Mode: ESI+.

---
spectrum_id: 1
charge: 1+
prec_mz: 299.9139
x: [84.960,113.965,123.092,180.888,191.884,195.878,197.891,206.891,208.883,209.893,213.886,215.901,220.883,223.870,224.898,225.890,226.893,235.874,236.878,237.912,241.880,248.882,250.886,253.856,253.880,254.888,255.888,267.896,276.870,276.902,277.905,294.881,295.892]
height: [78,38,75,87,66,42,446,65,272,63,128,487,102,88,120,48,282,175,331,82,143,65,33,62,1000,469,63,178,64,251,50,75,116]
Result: Reads as inorganic or metal-containing ion. Eluted at 11.1 min.

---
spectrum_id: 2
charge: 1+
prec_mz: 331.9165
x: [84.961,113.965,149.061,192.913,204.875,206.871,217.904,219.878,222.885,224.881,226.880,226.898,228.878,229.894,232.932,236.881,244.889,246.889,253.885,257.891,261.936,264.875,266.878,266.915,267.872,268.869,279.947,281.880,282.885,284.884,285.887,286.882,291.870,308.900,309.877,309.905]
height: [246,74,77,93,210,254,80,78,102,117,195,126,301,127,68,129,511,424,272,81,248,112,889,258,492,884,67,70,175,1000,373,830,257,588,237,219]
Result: Reads as inorganic or metal-containing ion. Eluted at 11.1 min.

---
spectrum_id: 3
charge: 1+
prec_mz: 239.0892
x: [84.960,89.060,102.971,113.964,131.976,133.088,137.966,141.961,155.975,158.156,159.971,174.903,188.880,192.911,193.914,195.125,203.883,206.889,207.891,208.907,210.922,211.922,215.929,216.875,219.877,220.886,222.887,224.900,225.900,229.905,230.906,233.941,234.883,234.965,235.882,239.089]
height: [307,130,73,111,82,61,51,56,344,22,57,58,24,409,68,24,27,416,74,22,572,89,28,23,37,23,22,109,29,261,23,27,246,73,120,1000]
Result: Ion formula C10H16NaO5+; adduct and structure open. This ion alone may not settle the call. Some main peaks are unassigned, so the spectrum may be mixed. Eluted at 11.0 min.

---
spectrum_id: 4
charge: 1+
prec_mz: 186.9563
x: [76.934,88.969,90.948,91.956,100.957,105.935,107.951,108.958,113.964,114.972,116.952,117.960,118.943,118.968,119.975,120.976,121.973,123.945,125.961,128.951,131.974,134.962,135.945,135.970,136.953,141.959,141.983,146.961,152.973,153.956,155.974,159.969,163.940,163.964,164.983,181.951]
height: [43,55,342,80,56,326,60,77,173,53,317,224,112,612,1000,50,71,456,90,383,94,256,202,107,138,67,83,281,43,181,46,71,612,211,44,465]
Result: Reads as inorganic or metal-containing ion. Eluted at 11.1 min.

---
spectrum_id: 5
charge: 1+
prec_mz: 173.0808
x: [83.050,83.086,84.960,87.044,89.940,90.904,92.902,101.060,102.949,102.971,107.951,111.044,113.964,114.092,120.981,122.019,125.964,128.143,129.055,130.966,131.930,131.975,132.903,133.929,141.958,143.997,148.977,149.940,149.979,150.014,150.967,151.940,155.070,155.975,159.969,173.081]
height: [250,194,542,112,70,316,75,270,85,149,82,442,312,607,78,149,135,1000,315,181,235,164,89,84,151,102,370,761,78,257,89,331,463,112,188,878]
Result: Tentative composition C8H13O4+. Possibly formed in the source. Some main peaks are unassigned, so the spectrum may be mixed. Eluted at 11.0 min.

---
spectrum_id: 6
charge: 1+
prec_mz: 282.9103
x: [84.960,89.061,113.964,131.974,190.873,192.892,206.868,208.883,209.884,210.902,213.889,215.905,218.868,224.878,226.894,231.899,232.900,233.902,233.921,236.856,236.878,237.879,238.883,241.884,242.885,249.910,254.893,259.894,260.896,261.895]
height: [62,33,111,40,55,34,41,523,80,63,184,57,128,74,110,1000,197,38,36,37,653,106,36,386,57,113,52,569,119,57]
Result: Reads as inorganic or metal-containing ion. Eluted at 11.1 min.

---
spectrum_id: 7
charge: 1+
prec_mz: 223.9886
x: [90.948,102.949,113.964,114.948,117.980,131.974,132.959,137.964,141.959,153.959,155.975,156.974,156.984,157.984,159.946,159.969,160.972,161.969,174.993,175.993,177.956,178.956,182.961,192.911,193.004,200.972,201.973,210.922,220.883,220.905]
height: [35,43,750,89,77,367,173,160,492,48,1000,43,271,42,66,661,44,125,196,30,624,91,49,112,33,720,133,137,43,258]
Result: Reads as inorganic or metal-containing ion. Eluted at 11.1 min.

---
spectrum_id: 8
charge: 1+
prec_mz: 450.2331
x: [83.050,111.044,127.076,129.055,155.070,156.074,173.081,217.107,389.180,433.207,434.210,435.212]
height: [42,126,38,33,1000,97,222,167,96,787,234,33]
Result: [M+NH4]+ of C20H32O10, probably 1,4,7,14,17,20-hexaoxacyclohexacosane-8,13,21,26-tetrone, O=C1CCCCC(=O)OCCOCCOC(=O)CCCCC(=O)OCCOCCO1. Likely class: Carboxylic acids and derivatives. Eluted at 11.1 min.
Assigned peaks: 83.050 C5H7O+; 111.044 C6H7O2+; 173.081 C8H13O4+; 217.107 C10H17O5+; 389.180 C18H29O9+; 433.207 C20H33O10+
Structure candidates for C20H32O10 [M+NH4]+, most likely first: 1,4,7,14,17,20-hexaoxacyclohexacosane-8,13,21,26-tetrone, O=C1CCCCC(=O)OCCOCCOC(=O)CCCCC(=O)OCCOCCO1 74%; other 26%

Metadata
Source: Homo sapiens
Mass spectrometer: Q Exactive
Preparation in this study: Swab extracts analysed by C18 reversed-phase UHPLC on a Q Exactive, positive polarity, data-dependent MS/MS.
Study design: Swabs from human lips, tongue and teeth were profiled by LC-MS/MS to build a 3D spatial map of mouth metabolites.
Method: C18 RP-UHPLC, Q Exactive, positive mode
Material: mouth swab
Title: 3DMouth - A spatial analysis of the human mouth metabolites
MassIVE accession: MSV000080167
